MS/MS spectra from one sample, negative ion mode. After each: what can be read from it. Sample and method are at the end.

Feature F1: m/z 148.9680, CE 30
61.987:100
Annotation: Reads as inorganic or metal-containing ion. RT = 603 s

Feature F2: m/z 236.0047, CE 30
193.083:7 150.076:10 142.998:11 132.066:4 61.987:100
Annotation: Candidate ion formulas, none certain: C6H6NO9-, score 0.69; C7H10NO4S2-, score 0.31. RT = 440 s

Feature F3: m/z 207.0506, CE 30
173.008:11[C6H5O6- (CH6O lost)] 142.998:100[C5H3O5- (C2H8O2 lost)] 112.987:11[C4HO4- (C3H10O3 lost)] 99.008:7[C4H3O3- (C3H8O4 lost)] 72.992:29[C2HO3- (C5H10O4 lost)]
Annotation: Best ion formula, uncertain: C7H11O7-. RT = 433 s

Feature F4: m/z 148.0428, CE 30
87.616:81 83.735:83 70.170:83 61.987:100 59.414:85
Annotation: Best ion formula, uncertain: C5H10NO2S-. This ion alone may not settle the call. Much of the strong signal is not assigned to this ion. RT = 438 s

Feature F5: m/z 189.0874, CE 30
189.087:36[precursor] 171.077:100[C7H11N2O3- (H2O lost)] 169.061:8 153.066:30[C7H9N2O2- (2 H2O lost)] 143.082:4[C6H11N2O2- (CH2O2 lost)] 141.065:4 128.034:13[C5H6NO3- (C2H7NO lost)] 112.039:4 82.029:7[C4H4NO- (C3H9NO3 lost)]
Annotation: [M-H]- of C7H14N2O4; best candidate, uncertain: n5-(2-hydroxyethyl)-l-glutamine, NC(CCC(=O)NCCO)C(=O)O. Class: Carboxylic acids and derivatives. RT = 504 s.
Structure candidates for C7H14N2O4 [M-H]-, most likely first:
  64% n5-(2-hydroxyethyl)-l-glutamine, NC(CCC(=O)NCCO)C(=O)O
  36% none of these

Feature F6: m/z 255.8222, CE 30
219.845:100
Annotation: Reads as inorganic or metal-containing ion. RT = 899 s

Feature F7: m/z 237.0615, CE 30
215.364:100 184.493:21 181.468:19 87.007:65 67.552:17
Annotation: Best ion formula, uncertain: C8H13O8-. This scan alone may not settle the call. Much of the strong signal is not assigned to this ion. RT = 588 s

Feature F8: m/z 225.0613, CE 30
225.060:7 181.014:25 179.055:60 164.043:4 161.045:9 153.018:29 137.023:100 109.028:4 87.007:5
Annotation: The ion is C7H13O8-. RT = 521 s

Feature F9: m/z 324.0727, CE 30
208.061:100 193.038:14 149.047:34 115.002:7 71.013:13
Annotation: Ion C14H14NO8-, likely [M-H]- of C14H15NO8; structure open. RT = 430 s

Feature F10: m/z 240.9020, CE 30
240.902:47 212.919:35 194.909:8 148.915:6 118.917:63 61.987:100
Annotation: Reads as inorganic or metal-containing ion. RT = 770 s

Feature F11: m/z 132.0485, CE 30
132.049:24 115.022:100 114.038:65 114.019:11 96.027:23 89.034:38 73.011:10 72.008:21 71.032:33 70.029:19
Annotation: Neutral losses: 2 H2O to 96.027. Low-mass fragments fit 70.029 C3H4NO-. RT = 516 s

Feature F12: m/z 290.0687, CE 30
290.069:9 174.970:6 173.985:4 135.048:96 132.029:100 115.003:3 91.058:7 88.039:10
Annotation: Candidate ion formulas, none certain: C11H16NO6S-, score 0.34. Low-mass fragments fit 88.039 C3H6NO2-. RT = 548 s

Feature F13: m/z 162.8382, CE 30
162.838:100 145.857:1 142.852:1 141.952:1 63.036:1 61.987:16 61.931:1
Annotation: Reads as inorganic or metal-containing ion. RT = 641 s

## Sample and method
Organism: Arabidopsis thaliana
Acquired on: Thermo Q Exactive HF hybrid Orbitrap
Material: plant tissue
Method: HILIC amide, negative mode
Data set: Arabidopsis Nit1 knockout metabolomics
